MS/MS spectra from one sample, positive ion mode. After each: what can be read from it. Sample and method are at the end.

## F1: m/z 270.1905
103.0751 100 C5H11O2+
147.1012 51 C7H15O3+
235.0962 17
253.1061 16
87.0439 14 C4H7O2+
252.1234 14
206.1384 14 C9H20NO4+ loss of C2H8O2
195.0907 13
86.0599 11
212.1274 11
207.1012 10
235.1321 9
189.0904 7
210.1114 7
207.1224 6 C9H19O5+ loss of C2H9NO
217.1216 6
217.0860 6
193.0852 5
Likely 2,5,8,11,14-Pentaoxahexadecan-16-ol, COCCOCCOCCOCCOCCO or a close isomer (C11H24O6, [M+NH4]+). Likely class: Organooxygen compounds. Eluted at 4.2 min.
Chance of each structure for C11H24O6 [M+NH4]+: 2,5,8,11,14-Pentaoxahexadecan-16-ol, COCCOCCOCCOCCOCCO 0.33; 1,1-dimethoxy-2-[2-[2-(2-methoxyethoxy)ethoxy]ethoxy]ethane, COCCOCCOCCOCC(OC)OC 0.03; other 0.64

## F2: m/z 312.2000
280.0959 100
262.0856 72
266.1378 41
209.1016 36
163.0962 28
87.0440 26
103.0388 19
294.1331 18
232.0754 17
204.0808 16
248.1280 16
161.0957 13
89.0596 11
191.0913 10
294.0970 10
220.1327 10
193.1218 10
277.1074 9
By mass alone: 163.0962 C7H15O4+, 103.0388 C4H7O3+, 89.0596 C4H9O2+, 87.0440 C4H7O2+. Eluted at 3.3 min.

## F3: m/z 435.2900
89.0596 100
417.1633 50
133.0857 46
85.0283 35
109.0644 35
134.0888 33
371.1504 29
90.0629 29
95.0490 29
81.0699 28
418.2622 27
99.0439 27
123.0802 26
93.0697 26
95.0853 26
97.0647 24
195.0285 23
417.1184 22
Losses from the precursor: NH3 to 418.2622. By mass alone: 123.0802 C8H11O+, 109.0644 C7H9O+, 99.0439 C5H7O2+, 97.0647 C6H9O+, 95.0853 C7H11+, 95.0490 C6H7O+, 93.0697 C7H9+, 89.0596 C4H9O2+, 85.0283 C4H5O2+, 81.0699 C6H9+. Eluted at 3.8 min.

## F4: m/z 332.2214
332.2212 100 precursor
297.1320 14
279.1218 13
133.0644 9 C9H9O+
251.1273 8
233.1168 7 C14H17O3+ loss of C6H13N
261.1114 6
279.1576 6
245.1767 5 C16H23NO+•
237.1115 5
191.1060 5 C12H15O2+
219.1013 5 C13H15O3+
163.0749 5 C10H11O2+
314.1739 5
205.1218 4 C13H17O2+
269.1374 4
99.0438 4 C5H7O2+
297.1681 4
Best ion formula, uncertain: C20H30NO3+. Eluted at 4.6 min.

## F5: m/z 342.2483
89.0595 100 C4H9O2+
133.0856 58
103.0751 48 C5H11O2+
325.2212 43 C15H33O7+ loss of NH3
147.1012 42 C7H15O3+
158.0723 42
159.0802 37 C11H11O+
282.9955 33
117.0907 31 C6H13O2+
307.1162 23
151.0962 19 C6H15O4+
204.0778 18
325.1270 18
191.1272 15
261.1111 14
209.1379 14 C9H21O5+
289.1060 14
279.1218 12
Ion C15H36NO7+, likely [M+NH4]+ of C15H32O7; structure open. Likely class: Organooxygen compounds. Eluted at 4.4 min.

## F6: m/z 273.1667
273.1675 100 precursor
114.0660 20
182.1534 19
128.1431 11
214.1795 11
107.0853 9 C8H11+
95.0853 8 C7H11+
121.1009 8
133.1008 7
255.1395 7
109.1010 6 C8H13+
145.1009 6
149.0959 6 C10H13O+
93.0696 6 C7H9+
81.0698 6 C6H9+
205.0978 6
167.1063 6 C10H15O2+
195.1020 6
Ion C12H26NaO5+, likely [M+Na]+ of C12H26O5; structure open. Likely class: Organooxygen compounds. Another ion of the same compound would help confirm this. Eluted at 5.6 min.

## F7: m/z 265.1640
131.0700 100 C6H11O3+
247.1068 25
103.0751 22 C5H11O2+
247.1327 10
117.0907 9 C6H13O2+
229.0965 7
201.1268 7
205.1217 7
229.1221 7
219.1372 6
219.1004 6
145.1009 5
159.1165 5
161.0958 5 C11H13O+
187.1113 5
207.1008 4
173.0957 4
99.0439 4 C5H7O2+
Ion C12H25O6+, likely [M+H]+ of C12H24O6; structure open. Eluted at 4.7 min.
Chance of each structure for C12H24O6 [M+H]+: 18-Crown-6, C1COCCOCCOCCOCCOCCO1 0.19; CC(O)COC(C)COC(C)COC(C)C(=O)O (in silico) 0.04; 2-[2-(2-hydroxypropoxy)propoxy]propyl 2-hydroxypropanoate, CC(O)COC(C)COC(C)COC(=O)C(C)O 0.03; other 0.74

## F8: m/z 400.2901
133.0856 100
89.0595 91 C4H9O2+
103.0751 80 C5H11O2+
147.1012 59 C7H15O3+
383.2630 48 C18H39O8+ loss of NH3
365.1611 43
75.0441 37 C3H7O2+
117.0907 36 C6H13O2+
347.1504 35
191.1277 34 C9H19O4+
115.0751 27 C6H11O2+
319.1552 27
103.0387 23 C4H7O3+
173.1172 23 C9H17O3+
301.1442 22
383.1721 17
161.1171 17 C8H17O3+
329.1393 17
Best ion formula, uncertain: C18H42NO8+. Eluted at 5.1 min.
Chance of each structure for C18H38O8 [M+NH4]+: COCCOCCOCCOCCOCCOCCOCCOC(C)C 0.29; CCOCCOCCOCCOCCOCCOCCOCCOCC 0.05; other 0.66

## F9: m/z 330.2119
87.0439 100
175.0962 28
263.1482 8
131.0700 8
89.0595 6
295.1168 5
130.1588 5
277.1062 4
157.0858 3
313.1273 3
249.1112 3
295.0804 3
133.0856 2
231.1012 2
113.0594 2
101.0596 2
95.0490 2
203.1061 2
By mass alone: 89.0595 C4H9O2+, 87.0439 C4H7O2+. Eluted at 3.1 min.

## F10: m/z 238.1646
103.0751 100 C5H11O2+
103.0387 64 C4H7O3+
87.0440 20 C4H7O2+
119.0701 15 C5H11O3+
203.0697 14
221.1382 14 C10H21O5+ loss of NH3
220.1318 12
107.0700 11 C4H11O3+
221.1171 9
147.0649 9
117.0543 9 C5H9O3+
89.0596 9 C4H9O2+
221.0813 8
157.0645 8
101.0959 7 C6H13O+
220.0664 6
220.0988 6
175.1327 6 C9H19O3+ loss of CH5NO2
Ion C10H24NO5+, likely [M+NH4]+ of C10H20O5; structure open. Likely class: Carboxylic acids and derivatives. Eluted at 5.6 min.
Chance of each structure for C10H20O5 [M+NH4]+: 2-[2-(2-butoxyethoxy)ethoxy]acetic acid, CCCCOCCOCCOCC(=O)O 0.42; other 0.58

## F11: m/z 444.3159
89.0595 100 C4H9O2+
103.0751 56 C5H11O2+
147.1012 47 C7H15O3+
133.0856 40
101.0595 16 C5H9O2+
103.0388 16 C4H7O3+
87.0439 14 C4H7O2+
427.2899 12 C20H43O9+ loss of NH3
191.1274 12 C9H19O4+
391.1747 11
117.0907 10 C6H13O2+
409.1391 10
205.1432 10 C10H21O4+
161.1169 9 C8H17O3+
345.1693 8
391.1364 8
363.1429 8
177.1120 7 C8H17O4+
Ion C20H46NO9+, likely [M+NH4]+ of C20H42O9; structure open. Likely class: Organooxygen compounds. Eluted at 5.3 min.

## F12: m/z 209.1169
149.0958 100 C10H13O+ loss of C2H4O2
131.0852 85 C10H11+ loss of C2H6O3
191.1051 73
145.1008 58
163.1112 56 C11H15O+ loss of CH2O2
121.1008 52
107.0852 52 C8H11+
163.0750 52 C10H11O2+ loss of C2H6O
209.1154 43 precursor
121.0645 42 C8H9O+ loss of C4H8O2
191.0689 40
93.0697 39 C7H9+
109.0645 37 C7H9O+
135.0801 34 C9H11O+ loss of C3H6O2
105.0696 32 C8H9+
151.0750 31 C9H11O2+ loss of C3H6O
119.0852 31 C9H11+ loss of C3H6O3
149.0595 25 C9H9O2+ loss of C3H8O
Tentatively 12-hydroxyjasmonic acid, O=C(O)CC1CCC(=O)C1CC=CCCO or a related isomer (C12H18O4, [M+H-H2O]+). Eluted at 3.8 min.
Chance of each structure for C12H18O4 [M+H-H2O]+: 12-hydroxyjasmonic acid, O=C(O)CC1CCC(=O)C1CC=CCCO 0.22; 4'-hydroxyjasmonic acid, CC(O)C=CCC1C(=O)CCC1CC(=O)O 0.06; other 0.72

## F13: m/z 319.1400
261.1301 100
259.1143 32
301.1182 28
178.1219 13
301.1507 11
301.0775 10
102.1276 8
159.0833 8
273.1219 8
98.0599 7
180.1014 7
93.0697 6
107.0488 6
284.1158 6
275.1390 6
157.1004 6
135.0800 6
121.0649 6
Losses from the precursor: C2H8NO4P to 178.1219. By mass alone: 157.1004 C12H13+, 135.0800 C9H11O+, 121.0649 C8H9O+, 107.0488 C7H7O+, 102.1276 C6H16N+, 98.0599 C5H8NO+, 93.0697 C7H9+. Eluted at 2.0 min.

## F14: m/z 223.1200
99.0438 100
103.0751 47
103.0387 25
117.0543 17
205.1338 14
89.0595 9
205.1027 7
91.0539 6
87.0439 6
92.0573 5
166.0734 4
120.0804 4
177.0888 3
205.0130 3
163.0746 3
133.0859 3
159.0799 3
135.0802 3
By mass alone: 103.0751 C5H11O2+, 91.0539 C7H7+, 89.0595 C4H9O2+, 87.0439 C4H7O2+. Eluted at 2.4 min.

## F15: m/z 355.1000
205.0491 100 C11H9O4+
235.0596 88 C12H11O5+
259.0594 52 C14H11O5+ loss of C2H8O4
289.0698 26 C15H13O6+ loss of CH6O3
301.0703 22 C16H13O6+ loss of 3 H2O
283.0592 21 C16H11O5+ loss of H8O4
231.0647 18 C13H11O4+
319.0805 16 C16H15O7+ loss of 2 H2O
271.0592 16 C15H11O5+ loss of CH8O4
245.0802 13 C14H13O4+
217.0494 11 C12H9O4+
337.1342 10
103.0388 10 C4H7O3+
337.0914 9 C16H17O8+ loss of H2O
273.1119 7
338.1256 7
193.0492 7 C10H9O4+
319.1203 7
Tentatively Biflorin, Cc1cc(=O)c2c(O)c(C3OC(CO)C(O)C(O)C3O)c(O)cc2o1 (C16H18O9, [M+H]+). Likely class: Organooxygen compounds. Eluted at 3.2 min.
Chance of each structure for C16H18O9 [M+H]+: Biflorin, Cc1cc(=O)c2c(O)c(C3OC(CO)C(O)C(O)C3O)c(O)cc2o1 0.59; Isobiflorin, Cc1cc(=O)c2c(O)cc(O)c(C3OC(CO)C(O)C(O)C3O)c2o1 0.05; other 0.36

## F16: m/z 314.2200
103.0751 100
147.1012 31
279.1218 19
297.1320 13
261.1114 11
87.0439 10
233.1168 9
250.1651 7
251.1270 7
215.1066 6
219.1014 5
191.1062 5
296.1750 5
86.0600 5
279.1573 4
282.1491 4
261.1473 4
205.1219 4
By mass alone: 103.0751 C5H11O2+, 87.0439 C4H7O2+. Eluted at 4.5 min.

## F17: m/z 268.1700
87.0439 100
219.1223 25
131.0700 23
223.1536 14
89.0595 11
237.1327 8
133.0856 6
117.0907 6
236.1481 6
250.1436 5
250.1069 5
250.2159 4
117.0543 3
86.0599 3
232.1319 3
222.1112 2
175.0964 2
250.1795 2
By mass alone: 117.0907 C6H13O2+, 89.0595 C4H9O2+. Eluted at 3.5 min.

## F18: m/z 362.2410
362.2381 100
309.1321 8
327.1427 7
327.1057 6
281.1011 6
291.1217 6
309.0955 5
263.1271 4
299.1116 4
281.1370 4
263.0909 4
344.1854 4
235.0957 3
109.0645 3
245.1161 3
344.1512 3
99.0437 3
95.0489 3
By mass alone: 109.0645 C7H9O+, 99.0437 C5H7O2+, 95.0489 C6H7O+. Eluted at 3.7 min.

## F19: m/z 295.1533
153.0906 100 C9H13O2+
295.1518 78 precursor
135.0800 74 C9H11O+
211.1323 62 C12H19O3+ loss of C4H4O2
277.1428 59 C16H21O4+ loss of H2O
99.0438 58 C5H7O2+
193.1217 54 C12H17O2+
109.0645 52 C7H9O+
231.1373 47 C15H19O2+ loss of CH2O2 + H2O
95.0852 46 C7H11+
107.0853 46 C8H11+
159.1165 43
259.1322 43 C16H19O3+ loss of 2 H2O
123.0801 42 C8H11O+
93.0697 41 C7H9+
175.1113 40 C12H15O+
133.1008 39
217.1220 38 C14H17O2+ loss of C2H6O3
Ion C16H23O5+, likely [M+H]+ of C16H22O5; structure open. A better scan would help confirm this. Eluted at 5.6 min.
Chance of each structure for C16H22O5 [M+H]+: CC1=C(C=O)OC2OC3(C)CCC4C(C)CCC1C24OO3 0.07; CC1CCC2C(C)C(=O)OC3OC4(C)CCC1C32C(=O)O4 0.03; other 0.90

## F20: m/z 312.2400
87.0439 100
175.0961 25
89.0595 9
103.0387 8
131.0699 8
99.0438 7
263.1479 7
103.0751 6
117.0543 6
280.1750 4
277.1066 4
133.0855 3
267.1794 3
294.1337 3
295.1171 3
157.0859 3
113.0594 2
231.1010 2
By mass alone: 103.0751 C5H11O2+, 103.0387 C4H7O3+, 99.0438 C5H7O2+, 89.0595 C4H9O2+, 87.0439 C4H7O2+. Eluted at 3.8 min.

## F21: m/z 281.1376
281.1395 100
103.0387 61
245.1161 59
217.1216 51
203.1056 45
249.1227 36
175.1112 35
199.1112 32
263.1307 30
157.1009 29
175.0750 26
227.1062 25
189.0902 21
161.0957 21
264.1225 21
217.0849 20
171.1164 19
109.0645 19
Losses from the precursor: 2 H2O to 245.1161, 3 H2O to 227.1062, CH2O2 + H2O to 217.1216. Candidate ion formulas, none certain: C15H21O5+ (85% of fragment height). The first would be C15H20O5 as [M+H]+. Under C15H21O5+: fragment formulas: 245.1161 C15H17O3+, 227.1062 C15H15O2+, 217.1216 C14H17O2+, 217.0849 C13H13O3+, 203.1056 C13H15O2+, 199.1112 C14H15O+, 189.0902 C12H13O2+, 175.1112 C12H15O+, 175.0750 C11H11O2+, 171.1164 C13H15+, 161.0957 C11H13O+, 157.1009 C12H13+, 109.0645 C7H9O+, 103.0387 C4H7O3+. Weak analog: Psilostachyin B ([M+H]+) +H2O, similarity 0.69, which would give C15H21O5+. Eluted at 3.7 min.

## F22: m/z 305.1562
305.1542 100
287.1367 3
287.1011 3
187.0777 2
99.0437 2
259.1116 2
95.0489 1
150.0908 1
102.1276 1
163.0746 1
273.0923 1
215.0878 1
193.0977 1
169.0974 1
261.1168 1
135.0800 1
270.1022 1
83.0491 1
By mass alone: 150.0908 C9H12NO+, 135.0800 C9H11O+, 102.1276 C6H16N+, 99.0437 C5H7O2+, 95.0489 C6H7O+, 83.0491 C5H7O+. Eluted at 2.0 min.

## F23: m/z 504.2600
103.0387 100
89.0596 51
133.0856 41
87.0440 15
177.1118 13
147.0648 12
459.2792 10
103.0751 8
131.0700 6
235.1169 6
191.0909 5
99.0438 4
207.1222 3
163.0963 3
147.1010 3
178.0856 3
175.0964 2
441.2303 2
By mass alone: 147.0648 C6H11O4+, 131.0700 C6H11O3+, 103.0751 C5H11O2+, 103.0387 C4H7O3+, 89.0596 C4H9O2+, 87.0440 C4H7O2+. Candidate ion formulas, none certain: C27H38NO8+ (92% of fragment height). Eluted at 4.0 min.

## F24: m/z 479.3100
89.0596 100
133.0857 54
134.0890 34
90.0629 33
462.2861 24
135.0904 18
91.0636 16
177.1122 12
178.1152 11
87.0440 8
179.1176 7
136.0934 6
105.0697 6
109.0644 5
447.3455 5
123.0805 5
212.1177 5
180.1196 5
By mass alone: 105.0697 C8H9+, 89.0596 C4H9O2+, 87.0440 C4H7O2+. Eluted at 4.0 min.

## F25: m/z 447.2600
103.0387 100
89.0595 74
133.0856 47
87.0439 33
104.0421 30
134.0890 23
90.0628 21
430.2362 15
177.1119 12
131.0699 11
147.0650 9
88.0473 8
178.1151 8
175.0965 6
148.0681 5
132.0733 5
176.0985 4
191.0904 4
By mass alone: 147.0650 C6H11O4+, 131.0699 C6H11O3+, 103.0387 C4H7O3+, 89.0595 C4H9O2+, 87.0439 C4H7O2+. Eluted at 3.6 min.
